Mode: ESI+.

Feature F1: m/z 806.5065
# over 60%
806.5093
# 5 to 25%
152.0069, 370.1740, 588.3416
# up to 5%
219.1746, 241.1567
[M+Na]+ of C48H69N3O6; a weak lead is CC(C)Cc1cc(Cn2c(=O)n(Cc3cc(CC(C)C)c(O)c(C(C)(C)C)c3)c(=O)n(Cc3cc(CC(C)C)c(O)c(C(C)(C)C)c3)c2=O)cc(C(C)(C)C)c1O or something close to it. Class: Benzene and substituted derivatives. Estimated probability 0.51. Elutes at 14.2 min.
Fragment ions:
- 806.5093 C48H69N3NaO6+ precursor
- 370.1740 C18H25N3NaO4+
- 241.1567 C15H22NaO+
- 219.1746 C15H23O+
- 152.0069 C3H3N3NaO3+
Structure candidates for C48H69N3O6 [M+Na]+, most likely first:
- Irganox 3114, CC(C)(C)c1cc(Cn2c(=O)n(Cc3cc(C(C)(C)C)c(O)c(C(C)(C)C)c3)c(=O)n(Cc3cc(C(C)(C)C)c(O)c(C(C)(C)C)c3)c2=O)cc(C(C)(C)C)c1O (30%)
- CC(C)Cc1cc(Cn2c(=O)n(Cc3cc(CC(C)C)c(O)c(C(C)(C)C)c3)c(=O)n(Cc3cc(CC(C)C)c(O)c(C(C)(C)C)c3)c2=O)cc(C(C)(C)C)c1O (3%)
- something else (67%)

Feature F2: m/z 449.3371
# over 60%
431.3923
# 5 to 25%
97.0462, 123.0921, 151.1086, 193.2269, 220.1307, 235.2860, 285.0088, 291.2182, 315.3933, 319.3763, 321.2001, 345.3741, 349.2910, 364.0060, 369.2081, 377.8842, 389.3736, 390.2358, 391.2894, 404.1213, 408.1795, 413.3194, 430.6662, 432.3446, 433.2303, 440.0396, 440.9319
Best ion formula, uncertain: C26H45N2O4+. This scan alone may not settle the call. Much of the strong signal is not assigned to this ion. Elutes at 14.3 min.

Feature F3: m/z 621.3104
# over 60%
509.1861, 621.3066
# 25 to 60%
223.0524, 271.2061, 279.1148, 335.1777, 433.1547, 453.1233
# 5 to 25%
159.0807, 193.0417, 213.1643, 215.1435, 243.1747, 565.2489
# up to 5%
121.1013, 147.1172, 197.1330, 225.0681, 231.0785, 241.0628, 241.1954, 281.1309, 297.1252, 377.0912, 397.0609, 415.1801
Mass differences fit C4H8 to 565.2489. Ranked ion formulas (unconfirmed): C33H51O7P2+ 0.15. Elutes at 14.5 min.

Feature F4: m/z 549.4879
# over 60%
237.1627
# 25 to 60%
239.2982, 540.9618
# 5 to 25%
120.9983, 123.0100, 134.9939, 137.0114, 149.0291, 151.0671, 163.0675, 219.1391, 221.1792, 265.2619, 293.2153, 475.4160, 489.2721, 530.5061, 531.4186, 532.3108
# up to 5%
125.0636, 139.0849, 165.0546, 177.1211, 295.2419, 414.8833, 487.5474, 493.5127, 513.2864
Ion formula C35H65O4+; adduct and structure open. This scan alone may not settle the call. Much of the strong signal is not assigned to this ion. Elutes at 14.6 min.

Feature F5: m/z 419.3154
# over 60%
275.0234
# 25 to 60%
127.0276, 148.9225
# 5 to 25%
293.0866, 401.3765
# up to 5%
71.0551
Ion formula C26H43O4+; adduct and structure open. This scan alone may not settle the call. Much of the strong signal is not assigned to this ion. Elutes at 14.6 min.

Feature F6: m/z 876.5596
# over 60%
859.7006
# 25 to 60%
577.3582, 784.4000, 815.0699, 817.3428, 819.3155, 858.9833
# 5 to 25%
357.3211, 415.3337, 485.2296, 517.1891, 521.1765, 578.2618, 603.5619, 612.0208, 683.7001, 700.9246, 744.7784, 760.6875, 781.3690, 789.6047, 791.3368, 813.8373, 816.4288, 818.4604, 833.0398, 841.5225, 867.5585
Best ion formula, uncertain: C45H83NO13P+. This scan alone may not settle the call. Much of the strong signal is not assigned to this ion. Elutes at 14.9 min.

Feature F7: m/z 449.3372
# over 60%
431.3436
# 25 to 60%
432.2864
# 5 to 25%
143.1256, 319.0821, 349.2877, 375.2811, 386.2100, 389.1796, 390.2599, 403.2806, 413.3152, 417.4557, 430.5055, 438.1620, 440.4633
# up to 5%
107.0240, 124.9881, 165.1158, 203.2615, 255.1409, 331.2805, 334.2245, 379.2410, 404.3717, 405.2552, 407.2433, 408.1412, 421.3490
Ion formula C26H45N2O4+; adduct and structure open. This scan alone may not settle the call. Much of the strong signal is not assigned to this ion. Elutes at 14.9 min.

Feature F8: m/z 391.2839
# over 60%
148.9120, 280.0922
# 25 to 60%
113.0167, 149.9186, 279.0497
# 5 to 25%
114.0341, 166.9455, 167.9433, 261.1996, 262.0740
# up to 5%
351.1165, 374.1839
Best ion formula, uncertain: C24H39O4+. This scan alone may not settle the call. Much of the strong signal is not assigned to this ion. Elutes at 14.9 min.

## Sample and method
Sample origin: Homo sapiens
Acquired on: LTQ Velos ETD
Method: LC-MS/MS lipidomics, positive mode
Material: blood plasma
Clinical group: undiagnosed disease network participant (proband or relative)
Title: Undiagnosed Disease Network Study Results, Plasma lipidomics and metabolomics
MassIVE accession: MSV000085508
